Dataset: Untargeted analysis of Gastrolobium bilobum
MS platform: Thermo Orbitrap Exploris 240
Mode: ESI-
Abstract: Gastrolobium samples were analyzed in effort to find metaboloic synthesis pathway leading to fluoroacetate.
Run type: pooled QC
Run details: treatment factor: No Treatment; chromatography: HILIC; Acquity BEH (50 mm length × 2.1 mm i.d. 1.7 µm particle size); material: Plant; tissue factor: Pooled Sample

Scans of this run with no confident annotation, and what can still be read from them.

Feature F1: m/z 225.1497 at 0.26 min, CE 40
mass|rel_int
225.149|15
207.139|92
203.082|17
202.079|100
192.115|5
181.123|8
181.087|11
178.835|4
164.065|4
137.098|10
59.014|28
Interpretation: The ion is C13H21O3-. The spectrum may be mixed.
Peaks:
- 225.149 precursor
- 207.139 C13H19O2- (loss of H2O)
- 181.123 C11H17O2- (loss of C2H4O)
- 181.087 C10H13O3- (loss of C3H8)
- 137.098 C9H13O- (loss of C4H8O2)
- 59.014 C2H3O2- (loss of C11H18O)
Chance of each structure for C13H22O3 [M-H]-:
- CC1=CC(=O)CC(C)(C)C1CCC(O)CO (0.12)
- something else (0.88)

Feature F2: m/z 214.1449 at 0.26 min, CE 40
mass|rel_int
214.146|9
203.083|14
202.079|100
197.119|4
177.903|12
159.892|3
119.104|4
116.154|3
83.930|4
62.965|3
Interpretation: Ion formula probably C11H20NO3-. Much of the strong signal is not assigned to this ion.

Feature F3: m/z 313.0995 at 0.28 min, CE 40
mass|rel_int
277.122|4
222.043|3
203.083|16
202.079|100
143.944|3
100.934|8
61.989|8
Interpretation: Formula candidates: C17H14FN2O3-, score 0.90. The first would be C17H15FN2O3 as [M-H]-. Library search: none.
